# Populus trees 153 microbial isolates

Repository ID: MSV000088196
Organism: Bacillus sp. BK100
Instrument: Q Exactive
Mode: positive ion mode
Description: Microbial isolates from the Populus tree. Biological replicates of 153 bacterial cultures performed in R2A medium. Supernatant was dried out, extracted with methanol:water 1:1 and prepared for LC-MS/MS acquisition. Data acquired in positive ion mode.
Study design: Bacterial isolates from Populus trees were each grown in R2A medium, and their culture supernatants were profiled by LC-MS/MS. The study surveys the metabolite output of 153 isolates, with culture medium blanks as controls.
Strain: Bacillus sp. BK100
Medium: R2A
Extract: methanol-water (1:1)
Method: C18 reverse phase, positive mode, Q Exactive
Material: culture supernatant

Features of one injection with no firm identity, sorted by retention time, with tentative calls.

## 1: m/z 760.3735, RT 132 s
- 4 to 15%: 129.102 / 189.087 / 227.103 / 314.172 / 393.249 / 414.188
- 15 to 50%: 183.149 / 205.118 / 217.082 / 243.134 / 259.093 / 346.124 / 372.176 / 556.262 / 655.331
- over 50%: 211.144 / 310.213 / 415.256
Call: Ion formula probably C32H54N7O14+. Another ion of the same compound would help confirm this.
Peaks: 655.331 = C29H47N6O11+ | 346.124 = C13H20N3O8+ | 310.213 = C16H28N3O3+ | 259.093 = C10H15N2O6+ | 243.134 = C11H19N2O4+ | 217.082 = C8H13N2O5+ | 211.144 = C11H19N2O2+ | 205.118 = C8H17N2O4+ | 189.087 = C7H13N2O4+ | 183.149 = C10H19N2O+

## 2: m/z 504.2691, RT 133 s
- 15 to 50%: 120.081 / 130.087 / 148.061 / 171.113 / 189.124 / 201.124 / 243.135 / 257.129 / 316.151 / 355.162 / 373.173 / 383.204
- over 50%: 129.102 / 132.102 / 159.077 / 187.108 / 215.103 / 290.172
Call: Low-mass fragments fit 171.113 C8H15N2O2+, 159.077 C6H11N2O3+, 148.061 C5H10NO4+, 132.102 C6H14NO2+, 130.087 C6H12NO2+. No formula scored well. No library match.

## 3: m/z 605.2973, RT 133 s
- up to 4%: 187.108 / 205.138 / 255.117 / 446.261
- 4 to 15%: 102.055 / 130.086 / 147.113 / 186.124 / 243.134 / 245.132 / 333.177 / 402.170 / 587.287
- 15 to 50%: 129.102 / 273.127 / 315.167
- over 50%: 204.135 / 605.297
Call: Neutral losses: H2O to 587.287. Low-mass fragments fit 147.113 C6H15N2O2+, 130.086 C6H12NO2+, 102.055 C4H8NO2+. Formula candidates: C33H41N4O7+ (score 0.42, explains 94%); C25H45N6O9S+ (score 0.15, explains 97%). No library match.

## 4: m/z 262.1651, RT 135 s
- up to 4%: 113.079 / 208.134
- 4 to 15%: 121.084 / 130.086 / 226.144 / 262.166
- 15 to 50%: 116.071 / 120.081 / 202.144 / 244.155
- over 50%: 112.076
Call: C12H24NO5+; most likely C12H23NO5 as [M+H]+. No structure assigned.
Peaks: 262.166 = C12H24NO5+ precursor | 244.155 = C12H22NO4+ | 226.144 = C12H20NO3+ | 202.144 = C10H20NO3+ | 130.086 = C6H12NO2+ | 116.071 = C5H10NO2+ | 112.076 = C6H10NO+

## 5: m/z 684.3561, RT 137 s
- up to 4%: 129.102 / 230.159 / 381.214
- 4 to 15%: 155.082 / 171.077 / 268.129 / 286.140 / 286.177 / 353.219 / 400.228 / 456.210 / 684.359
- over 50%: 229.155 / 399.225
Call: Low-mass fragments fit 171.077 C7H11N2O3+. Formula candidates: C30H50N7O11+ (score 0.13, explains 97%). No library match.

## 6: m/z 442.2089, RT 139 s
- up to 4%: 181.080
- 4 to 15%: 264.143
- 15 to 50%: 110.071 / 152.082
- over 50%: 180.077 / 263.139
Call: Tentatively CC(=O)NC(Cc1cnc[nH]1)C(=O)N1CCCC1C(=O)NC(Cc1ccccc1)C(=O)O or a related isomer (C22H27N5O5, [M+H]+). Likely class: Polypeptides.
Ranked candidates for C22H27N5O5 [M+H]+: CC(=O)NC(Cc1cnc[nH]1)C(=O)N1CCCC1C(=O)NC(Cc1ccccc1)C(=O)O (60%) | none of these (40%)
Peaks: 263.139 = C14H19N2O3+ | 180.077 = C8H10N3O2+ | 152.082 = C7H10N3O+ | 110.071 = C5H8N3+

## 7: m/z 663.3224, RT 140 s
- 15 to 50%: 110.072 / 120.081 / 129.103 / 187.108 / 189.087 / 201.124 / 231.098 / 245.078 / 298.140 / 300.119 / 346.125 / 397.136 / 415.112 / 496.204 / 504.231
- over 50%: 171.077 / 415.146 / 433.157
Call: Low-mass fragments fit 171.077 C7H11N2O3+, 110.072 C5H8N3+. Commonly read as 110.072 (histidine immonium), though other structures fit. No formula scored well. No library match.

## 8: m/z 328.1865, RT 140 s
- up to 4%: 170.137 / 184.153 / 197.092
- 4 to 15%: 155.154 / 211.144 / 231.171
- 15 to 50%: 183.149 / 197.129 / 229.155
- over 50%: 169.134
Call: C15H26N3O5+; most likely C15H25N3O5 as [M+H]+. No structure assigned.
Ranked candidates for C15H25N3O5 [M+H]+: CCC(C)C(NC(=O)C1CCCN1C(=O)CNC(C)=O)C(=O)O (in silico) (14%) | none of these (86%)
Peaks: 231.171 = C11H23N2O3+ | 229.155 = C11H21N2O3+ | 211.144 = C11H19N2O2+ | 197.129 = C10H17N2O2+ | 183.149 = C10H19N2O+ | 169.134 = C9H17N2O+ | 155.154 = C9H19N2+

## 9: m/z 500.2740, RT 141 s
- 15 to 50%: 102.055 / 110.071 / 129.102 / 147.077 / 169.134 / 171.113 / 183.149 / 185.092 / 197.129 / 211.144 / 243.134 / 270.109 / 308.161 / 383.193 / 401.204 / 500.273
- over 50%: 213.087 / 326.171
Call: Low-mass fragments fit 171.113 C8H15N2O2+, 169.134 C9H17N2O+, 147.077 C5H11N2O3+, 110.071 C5H8N3+, 102.055 C4H8NO2+. Commonly read as 110.071 (histidine immonium), though other structures fit. Formula candidates: C25H39N3NaO6+ (score 0.10, explains 100%). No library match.

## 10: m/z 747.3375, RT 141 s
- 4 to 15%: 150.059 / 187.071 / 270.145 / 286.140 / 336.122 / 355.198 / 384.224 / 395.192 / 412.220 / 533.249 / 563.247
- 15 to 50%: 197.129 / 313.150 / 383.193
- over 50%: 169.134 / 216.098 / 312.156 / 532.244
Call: Low-mass fragments fit 169.134 C9H17N2O+. No formula scored well. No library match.

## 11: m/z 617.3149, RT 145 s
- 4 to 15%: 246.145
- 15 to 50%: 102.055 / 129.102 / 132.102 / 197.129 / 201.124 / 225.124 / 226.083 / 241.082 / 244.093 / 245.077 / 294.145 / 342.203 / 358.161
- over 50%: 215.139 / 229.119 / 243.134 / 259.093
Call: Low-mass fragments fit 132.102 C6H14NO2+, 102.055 C4H8NO2+. No formula scored well. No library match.

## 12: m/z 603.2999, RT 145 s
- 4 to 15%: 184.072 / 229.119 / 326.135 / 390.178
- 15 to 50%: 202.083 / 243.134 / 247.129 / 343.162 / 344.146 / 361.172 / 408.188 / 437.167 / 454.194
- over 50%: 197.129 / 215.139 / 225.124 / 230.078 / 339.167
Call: No formula scored well. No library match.

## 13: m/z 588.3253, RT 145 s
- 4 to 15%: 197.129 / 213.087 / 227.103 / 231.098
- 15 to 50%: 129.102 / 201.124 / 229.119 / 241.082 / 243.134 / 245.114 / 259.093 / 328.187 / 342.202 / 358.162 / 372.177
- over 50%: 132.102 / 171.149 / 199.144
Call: Ion formula probably C26H46N5O10+. Another ion of the same compound would help confirm this.
Peaks: 372.177 = C16H26N3O7+ | 342.202 = C16H28N3O5+ | 328.187 = C15H26N3O5+ | 259.093 = C10H15N2O6+ | 245.114 = C10H17N2O5+ | 243.134 = C11H19N2O4+ | 241.082 = C10H13N2O5+ | 231.098 = C9H15N2O5+ | 229.119 = C10H17N2O4+ | 227.103 = C10H15N2O4+ | 213.087 = C9H13N2O4+ | 201.124 = C9H17N2O3+ | 199.144 = C10H19N2O2+ | 197.129 = C10H17N2O2+ | 171.149 = C9H19N2O+ | 132.102 = C6H14NO2+

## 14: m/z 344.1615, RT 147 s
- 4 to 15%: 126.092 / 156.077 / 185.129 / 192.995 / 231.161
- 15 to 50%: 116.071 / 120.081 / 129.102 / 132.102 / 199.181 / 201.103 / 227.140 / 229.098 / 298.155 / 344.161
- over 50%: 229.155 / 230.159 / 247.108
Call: C18H22N3O4+; most likely C18H21N3O4 as [M+H]+. No structure assigned. A better scan would help confirm this.
Peaks: 344.161 = C18H22N3O4+ precursor | 298.155 = C17H20N3O2+ | 247.108 = C13H15N2O3+ | 229.098 = C13H13N2O2+ | 201.103 = C12H13N2O+ | 185.129 = C9H17N2O2+ | 156.077 = C6H10N3O2+ | 132.102 = C6H14NO2+ | 126.092 = C7H12NO+ | 116.071 = C5H10NO2+

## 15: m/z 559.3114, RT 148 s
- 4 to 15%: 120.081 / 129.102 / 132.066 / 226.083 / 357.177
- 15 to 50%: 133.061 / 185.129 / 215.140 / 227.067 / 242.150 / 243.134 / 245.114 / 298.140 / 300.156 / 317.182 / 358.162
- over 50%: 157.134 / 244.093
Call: Low-mass fragments fit 157.134 C8H17N2O+, 132.066 C5H10NO3+. No formula scored well. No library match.
